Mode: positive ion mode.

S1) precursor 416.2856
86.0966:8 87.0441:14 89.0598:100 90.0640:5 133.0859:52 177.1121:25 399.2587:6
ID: Ion C18H42NO9+, likely [M+NH4]+ of C18H38O9; structure open. Class: Organooxygen compounds. It comes off at 2.4 min.
Annotated peaks: 87.0441 C4H7O2+; 89.0598 C4H9O2+; 133.0859 C6H13O3+; 177.1121 C8H17O4+; 399.2587 C18H39O9+ loss of NH3
Possible structures for C18H38O9 [M+NH4]+ (probability): 0.41 3,6,9,12,15,18,21,24-octaoxahexacosan-1-ol, CCOCCOCCOCCOCCOCCOCCOCCOCCO; 0.59 not listed

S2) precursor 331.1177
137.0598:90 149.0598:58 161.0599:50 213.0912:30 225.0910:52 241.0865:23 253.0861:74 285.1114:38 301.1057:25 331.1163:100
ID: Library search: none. No formula scored well. Neutral losses: CH2O to 301.1057, CH2O2 to 285.1114. It comes off at 2.4 min.

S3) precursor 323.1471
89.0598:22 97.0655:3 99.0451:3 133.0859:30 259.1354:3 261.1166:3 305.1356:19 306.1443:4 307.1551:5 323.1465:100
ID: Ion C15H24NaO6+, likely [M+Na]+ of C15H24O6; structure open. It comes off at 2.4 min.
Annotated peaks: 89.0598 C4H9O2+; 97.0655 C6H9O+; 99.0451 C5H7O2+; 133.0859 C6H13O3+ loss of C9H11NaO3; 305.1356 C15H22NaO5+ loss of H2O; 323.1465 C15H24NaO6+ (precursor)

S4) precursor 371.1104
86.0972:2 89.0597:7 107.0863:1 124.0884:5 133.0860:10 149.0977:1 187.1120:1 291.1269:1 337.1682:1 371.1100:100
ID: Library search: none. No formula scored well. Low-mass fragments fit 107.0863 C8H11+, 89.0597 C4H9O2+, 86.0972 C5H12N+. Possible markers: 89.0597 (polyethylene glycol unit), 86.0972 (leucine or isoleucine immonium). It comes off at 2.4 min.

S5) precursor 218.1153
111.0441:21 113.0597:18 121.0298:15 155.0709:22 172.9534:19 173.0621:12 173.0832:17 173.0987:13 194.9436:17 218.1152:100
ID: Tentative composition C11H17NNaO2+. A better scan would help confirm this. It comes off at 2.4 min.

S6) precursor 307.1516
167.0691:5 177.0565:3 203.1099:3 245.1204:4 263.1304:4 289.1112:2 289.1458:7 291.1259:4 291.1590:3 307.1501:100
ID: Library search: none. No formula scored well. It comes off at 2.4 min.

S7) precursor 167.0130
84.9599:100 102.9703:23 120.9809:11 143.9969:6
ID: Likely inorganic or metal-containing ion. It comes off at 2.4 min.

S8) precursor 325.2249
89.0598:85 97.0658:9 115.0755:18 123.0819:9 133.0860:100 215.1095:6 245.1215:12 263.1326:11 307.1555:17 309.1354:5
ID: Tentative composition C15H33O7+. Another ion of the same compound would help confirm this. It comes off at 2.4 min.
Annotated peaks: 89.0598 C4H9O2+; 97.0658 C6H9O+; 115.0755 C6H11O2+; 133.0860 C6H13O3+ loss of C9H20O4

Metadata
Sample origin: Zea mays
Mass spectrometer: Q-Exactive
Preparation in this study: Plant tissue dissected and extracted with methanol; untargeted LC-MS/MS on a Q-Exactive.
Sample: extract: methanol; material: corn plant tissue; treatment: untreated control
Project: Corn-Bacillus Interaction V
Keywords: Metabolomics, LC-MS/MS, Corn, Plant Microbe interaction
